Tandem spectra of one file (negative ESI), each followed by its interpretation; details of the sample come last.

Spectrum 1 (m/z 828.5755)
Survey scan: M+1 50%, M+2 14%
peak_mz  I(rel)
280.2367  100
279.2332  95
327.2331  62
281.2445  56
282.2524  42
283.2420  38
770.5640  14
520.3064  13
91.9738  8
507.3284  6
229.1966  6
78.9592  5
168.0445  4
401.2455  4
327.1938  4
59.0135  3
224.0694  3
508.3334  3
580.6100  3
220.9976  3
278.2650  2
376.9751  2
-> Composition C45H83NO10P-; not identified further. Retention 9.1 min. Collision energy 27.5.

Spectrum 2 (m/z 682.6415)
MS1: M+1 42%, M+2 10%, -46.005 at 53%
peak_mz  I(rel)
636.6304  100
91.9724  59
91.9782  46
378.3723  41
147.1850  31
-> Likely inorganic or metal-containing ion. Retention 17.7 min. Collision energy 27.5.

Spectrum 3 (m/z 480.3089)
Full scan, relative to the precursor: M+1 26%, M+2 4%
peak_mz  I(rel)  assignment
255.2334  100  C16H31O2-
242.0804  2
-> Likely formula C23H48NO7P ([M-H]-, ion C23H47NO7P-). Class: Glycerophospholipids. Retention 3.0 min. Collision energy 27.5.
Possible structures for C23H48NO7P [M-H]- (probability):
- CCCCCCCCCCCCCCCC(=O)OCC(O)COP(=O)(O)OCCN(C)C 30%
- other 70%

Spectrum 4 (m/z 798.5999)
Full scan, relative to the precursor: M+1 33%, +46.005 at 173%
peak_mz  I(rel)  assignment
281.2485  100  C18H33O2-
309.2793  57  C20H37O2-
91.9759  51
483.1490  13
583.1264  12
180.0402  11
124.0775  10  C7H10NO-
73.0090  9
-> Likely formula C45H86NO8P ([M-H]-, ion C45H85NO8P-). Class: Glycerophospholipids. Retention 12.9 min. Collision energy 27.5.
Possible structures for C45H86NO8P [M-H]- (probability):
- CCCCCCC=CCCCCCCCCCCCC(=O)OC(COC(=O)CCCCCCCCCC=CCCCCCC)COP(=O)(O)OCCN(C)C 11%
- other 89%

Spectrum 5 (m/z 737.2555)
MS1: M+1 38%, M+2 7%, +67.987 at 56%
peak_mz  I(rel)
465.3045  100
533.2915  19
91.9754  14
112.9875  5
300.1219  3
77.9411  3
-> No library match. Formula candidates: C35H46O15P- 0.32. Retention 5.1 min. Collision energy 27.5.

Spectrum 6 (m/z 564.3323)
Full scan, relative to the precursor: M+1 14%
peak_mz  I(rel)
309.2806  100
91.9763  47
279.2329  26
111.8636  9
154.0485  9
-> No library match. Formula candidates: C34H46NO6- 0.43; C27H51NO9P- 0.36. Retention 4.1 min. Collision energy 27.5.

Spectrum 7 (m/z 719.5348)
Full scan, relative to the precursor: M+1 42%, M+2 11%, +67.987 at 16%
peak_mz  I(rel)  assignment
659.5140  100  C36H72N2O6P- (C2H4O2 lost)
168.0441  43  C4H11NO4P-
78.9593  13  O3P-
91.9774  3
-> Likely the lipid SM 32:1;O2 (C37H75N2O6P, [M+HCOO]-). Retention 6.9 min. Collision energy 27.5.

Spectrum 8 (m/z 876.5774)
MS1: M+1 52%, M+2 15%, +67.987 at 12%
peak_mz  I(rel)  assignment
303.2332  100  C20H31O2-
305.2481  75  C20H33O2-
279.2326  35  C18H31O2-
91.9725  17
91.9788  13
259.2432  10  C19H31-
530.3254  9  C27H49NO7P-
168.0445  8  C4H11NO4P-
728.2949  6
216.8405  6
158.0910  6
194.2055  5
-> Likely formula C48H82NO8P ([M+HCOO]-, ion C49H83NO10P-). Class: Glycerophospholipids. This scan alone may not settle the call. Retention 8.2 min. Collision energy 27.5.

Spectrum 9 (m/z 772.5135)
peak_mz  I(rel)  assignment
91.9743  100
279.2323  43  C18H31O2-
61.9021  10
408.1273  9
150.9459  9
141.9875  8
54.9094  6
-> Tentative composition C41H75NO10P-. Class: Glycerophospholipids. Retention 9.2 min. Collision energy 27.5.

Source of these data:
Instrument: Thermo Q Exactive Orbitrap
Sample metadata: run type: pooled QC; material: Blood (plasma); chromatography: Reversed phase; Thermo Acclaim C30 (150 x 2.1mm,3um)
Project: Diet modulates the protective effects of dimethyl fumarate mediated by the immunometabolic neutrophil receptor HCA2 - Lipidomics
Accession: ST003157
